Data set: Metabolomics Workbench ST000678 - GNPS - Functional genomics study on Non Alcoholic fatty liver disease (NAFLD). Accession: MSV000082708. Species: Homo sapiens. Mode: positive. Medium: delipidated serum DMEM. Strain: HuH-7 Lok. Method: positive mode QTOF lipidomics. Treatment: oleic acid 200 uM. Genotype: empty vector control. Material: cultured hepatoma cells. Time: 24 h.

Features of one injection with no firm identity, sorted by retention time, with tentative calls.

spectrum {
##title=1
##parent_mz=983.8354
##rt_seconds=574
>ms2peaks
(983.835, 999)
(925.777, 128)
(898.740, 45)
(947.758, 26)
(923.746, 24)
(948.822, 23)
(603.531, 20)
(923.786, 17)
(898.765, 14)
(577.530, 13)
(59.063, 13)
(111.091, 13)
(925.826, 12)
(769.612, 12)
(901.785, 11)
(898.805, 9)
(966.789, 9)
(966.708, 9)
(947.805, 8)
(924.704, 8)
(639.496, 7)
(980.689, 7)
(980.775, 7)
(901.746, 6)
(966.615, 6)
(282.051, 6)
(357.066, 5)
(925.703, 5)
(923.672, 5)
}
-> Tentative composition C61H111N2O7+. Another ion of the same compound would help confirm this.
Assigned peaks: m/z 111.091 C6H11N2+; m/z 769.612 C47H81N2O6+; m/z 898.740 C55H98N2O7+•; m/z 898.765 C60H100NO4+ (CH11NO3 lost); m/z 901.785 C57H105O7+ (C4H6N2 lost); m/z 923.786 C58H103N2O6+ (C3H8O lost); m/z 925.777 C59H105O7+ (C2H6N2 lost); m/z 948.822 C61H108N2O5+•; m/z 983.835 precursor

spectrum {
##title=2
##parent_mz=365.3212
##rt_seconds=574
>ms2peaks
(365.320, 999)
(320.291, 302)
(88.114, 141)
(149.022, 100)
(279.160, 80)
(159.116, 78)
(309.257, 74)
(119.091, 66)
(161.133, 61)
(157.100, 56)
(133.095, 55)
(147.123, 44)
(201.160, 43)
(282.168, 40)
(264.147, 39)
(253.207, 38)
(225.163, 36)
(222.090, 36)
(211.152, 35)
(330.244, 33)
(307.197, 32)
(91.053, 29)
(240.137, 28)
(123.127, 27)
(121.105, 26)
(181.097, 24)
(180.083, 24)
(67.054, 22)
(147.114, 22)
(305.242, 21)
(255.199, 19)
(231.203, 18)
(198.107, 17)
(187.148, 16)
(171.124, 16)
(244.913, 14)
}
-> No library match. No formula scored well. Low-mass fragments fit 161.133 C12H17+, 159.116 C12H15+, 157.100 C12H13+, 147.123 C5H15N4O+, 67.054 C5H7+.

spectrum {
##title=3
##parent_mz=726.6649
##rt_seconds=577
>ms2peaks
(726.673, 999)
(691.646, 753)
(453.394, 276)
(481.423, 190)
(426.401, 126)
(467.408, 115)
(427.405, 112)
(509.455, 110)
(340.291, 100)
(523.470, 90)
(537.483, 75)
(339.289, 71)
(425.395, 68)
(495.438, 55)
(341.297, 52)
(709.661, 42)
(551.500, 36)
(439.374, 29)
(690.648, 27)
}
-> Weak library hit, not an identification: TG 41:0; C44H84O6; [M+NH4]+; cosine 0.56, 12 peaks. No formula scored well.

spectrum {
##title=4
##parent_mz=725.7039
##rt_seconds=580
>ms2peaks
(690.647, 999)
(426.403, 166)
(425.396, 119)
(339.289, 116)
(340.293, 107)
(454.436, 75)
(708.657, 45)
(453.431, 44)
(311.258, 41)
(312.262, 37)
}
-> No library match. Formula candidates: C46H93O5+ 0.33.

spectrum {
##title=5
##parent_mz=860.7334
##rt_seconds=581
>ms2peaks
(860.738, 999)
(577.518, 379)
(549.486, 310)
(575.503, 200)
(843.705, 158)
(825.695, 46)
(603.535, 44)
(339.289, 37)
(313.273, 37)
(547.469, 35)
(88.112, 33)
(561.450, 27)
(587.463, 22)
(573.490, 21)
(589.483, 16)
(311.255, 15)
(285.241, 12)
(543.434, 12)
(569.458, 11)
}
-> Tentative composition C53H98NO7+.
Assigned peaks: m/z 313.273 C19H37O3+; m/z 339.289 C21H39O3+; m/z 547.469 C35H63O4+; m/z 549.486 C35H65O4+; m/z 561.450 C35H61O5+; m/z 573.490 C37H65O4+; m/z 575.503 C37H67O4+; m/z 577.518 C37H69O4+; m/z 587.463 C37H63O5+; m/z 589.483 C37H65O5+; m/z 603.535 C39H71O4+; m/z 825.695 C53H93O6+ (H2O + NH3 lost); m/z 843.705 C53H95O7+ (NH3 lost); m/z 860.738 precursor

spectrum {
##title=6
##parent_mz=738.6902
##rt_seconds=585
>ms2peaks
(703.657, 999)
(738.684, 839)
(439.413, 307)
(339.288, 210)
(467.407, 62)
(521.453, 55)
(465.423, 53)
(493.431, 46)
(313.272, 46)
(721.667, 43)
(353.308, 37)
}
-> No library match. Formula candidates: C45H92N3O2S+ 0.10. Neutral losses: H2O + NH3 to 703.657.

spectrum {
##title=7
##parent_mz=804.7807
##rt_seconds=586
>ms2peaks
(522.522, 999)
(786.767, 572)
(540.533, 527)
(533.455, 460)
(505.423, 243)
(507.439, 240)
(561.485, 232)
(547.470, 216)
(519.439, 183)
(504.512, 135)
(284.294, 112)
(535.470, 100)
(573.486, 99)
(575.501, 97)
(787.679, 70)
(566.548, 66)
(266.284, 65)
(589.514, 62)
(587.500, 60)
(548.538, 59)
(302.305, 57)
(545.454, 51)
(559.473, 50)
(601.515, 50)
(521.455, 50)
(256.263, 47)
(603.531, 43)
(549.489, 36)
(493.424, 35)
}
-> Tentative composition C52H102NO4+.
Ranked candidates for C52H101NO4 [M+H]+: 0.14 CCCCCCCCC=CCCCCCCCC(=O)OCC(NC(=O)CCCCCCCCCCCCCCC)C(O)CCCCCCCCCCCCCCC (in silico); 0.86 none of these
Assigned peaks: m/z 256.263 C16H34NO+; m/z 266.284 C18H36N+; m/z 284.294 C18H38NO+; m/z 302.305 C18H40NO2+; m/z 504.512 C34H66NO+; m/z 507.439 C32H59O4+; m/z 521.455 C33H61O4+; m/z 522.522 C34H68NO2+; m/z 535.470 C34H63O4+; m/z 540.533 C34H70NO3+; m/z 548.538 C36H70NO2+; m/z 566.548 C36H72NO3+; m/z 786.767 C52H100NO3+ (H2O lost)

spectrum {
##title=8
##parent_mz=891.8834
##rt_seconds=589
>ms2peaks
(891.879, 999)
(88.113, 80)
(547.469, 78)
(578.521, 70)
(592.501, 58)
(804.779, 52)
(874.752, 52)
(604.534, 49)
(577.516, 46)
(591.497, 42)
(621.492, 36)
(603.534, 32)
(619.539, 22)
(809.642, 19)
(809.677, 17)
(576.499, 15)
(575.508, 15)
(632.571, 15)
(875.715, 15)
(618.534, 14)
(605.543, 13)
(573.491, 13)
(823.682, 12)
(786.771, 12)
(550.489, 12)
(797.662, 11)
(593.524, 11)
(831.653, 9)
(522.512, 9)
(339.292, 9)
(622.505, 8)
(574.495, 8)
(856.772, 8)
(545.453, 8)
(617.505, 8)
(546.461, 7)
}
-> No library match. No formula scored well. Low-mass fragments fit 88.113 C5H14N+.

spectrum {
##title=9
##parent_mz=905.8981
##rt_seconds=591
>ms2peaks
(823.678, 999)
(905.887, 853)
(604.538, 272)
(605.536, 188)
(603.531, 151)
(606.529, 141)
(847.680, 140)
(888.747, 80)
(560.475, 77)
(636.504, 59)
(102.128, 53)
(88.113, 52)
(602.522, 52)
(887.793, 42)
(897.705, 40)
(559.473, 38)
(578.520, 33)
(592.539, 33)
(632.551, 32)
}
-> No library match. No formula scored well. Low-mass fragments fit 102.128 C6H16N+, 88.113 C5H14N+.

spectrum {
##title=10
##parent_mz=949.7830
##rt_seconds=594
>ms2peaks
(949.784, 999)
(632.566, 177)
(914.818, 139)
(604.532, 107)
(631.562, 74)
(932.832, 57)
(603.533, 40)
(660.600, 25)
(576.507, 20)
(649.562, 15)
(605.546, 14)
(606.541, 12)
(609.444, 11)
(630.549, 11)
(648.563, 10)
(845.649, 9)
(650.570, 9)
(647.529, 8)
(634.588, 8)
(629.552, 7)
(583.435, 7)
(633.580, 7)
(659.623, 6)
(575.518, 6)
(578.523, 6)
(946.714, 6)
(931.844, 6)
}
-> Ion formula C59H106NaO7+; adduct and structure open. Another ion of the same compound would help confirm this.

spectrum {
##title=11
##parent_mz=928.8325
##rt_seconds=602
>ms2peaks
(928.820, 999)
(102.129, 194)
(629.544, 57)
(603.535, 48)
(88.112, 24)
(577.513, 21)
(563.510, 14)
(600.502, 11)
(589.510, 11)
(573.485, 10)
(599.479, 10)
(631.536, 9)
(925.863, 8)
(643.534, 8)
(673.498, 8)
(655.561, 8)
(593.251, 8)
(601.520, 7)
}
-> Tentative composition C59H110NO6+. The call may need more than this one scan.
Assigned peaks: m/z 573.485 C37H65O4+; m/z 603.535 C39H71O4+; m/z 928.820 precursor

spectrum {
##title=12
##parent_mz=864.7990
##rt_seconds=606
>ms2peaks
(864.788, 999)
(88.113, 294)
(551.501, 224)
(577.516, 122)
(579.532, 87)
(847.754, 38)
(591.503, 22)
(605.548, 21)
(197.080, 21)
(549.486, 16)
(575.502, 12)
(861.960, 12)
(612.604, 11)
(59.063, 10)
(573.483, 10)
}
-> Ion formula C54H106NO6+; adduct and structure open.
Assigned peaks: m/z 197.080 C10H13O4+; m/z 549.486 C35H65O4+; m/z 551.501 C35H67O4+; m/z 577.516 C37H69O4+; m/z 579.532 C37H71O4+; m/z 605.548 C39H73O4+

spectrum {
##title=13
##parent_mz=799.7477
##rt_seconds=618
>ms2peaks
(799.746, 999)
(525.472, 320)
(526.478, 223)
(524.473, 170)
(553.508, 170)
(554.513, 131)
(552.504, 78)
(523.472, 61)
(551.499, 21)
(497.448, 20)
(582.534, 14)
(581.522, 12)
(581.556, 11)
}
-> Tentative composition C48H99N2O6+. Another ion of the same compound would help confirm this.
Assigned peaks: m/z 554.513 C34H68NO4+; m/z 799.746 precursor

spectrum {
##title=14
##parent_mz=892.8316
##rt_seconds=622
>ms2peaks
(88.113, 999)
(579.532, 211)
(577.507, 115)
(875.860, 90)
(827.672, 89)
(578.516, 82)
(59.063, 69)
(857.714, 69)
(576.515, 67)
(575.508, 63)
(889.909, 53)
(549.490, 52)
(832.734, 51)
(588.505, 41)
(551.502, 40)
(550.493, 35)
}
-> Tentative composition C56H110NO6+. This scan alone may not settle the call.

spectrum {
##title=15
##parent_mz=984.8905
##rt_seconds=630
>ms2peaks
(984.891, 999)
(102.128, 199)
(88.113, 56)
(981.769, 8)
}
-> Tentative composition C63H118NO6+. This scan alone may not settle the call.

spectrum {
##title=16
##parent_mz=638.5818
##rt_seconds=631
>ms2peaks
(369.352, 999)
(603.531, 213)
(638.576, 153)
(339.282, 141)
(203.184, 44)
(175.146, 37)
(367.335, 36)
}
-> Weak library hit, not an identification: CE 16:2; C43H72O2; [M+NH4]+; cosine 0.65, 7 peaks. No formula scored well.
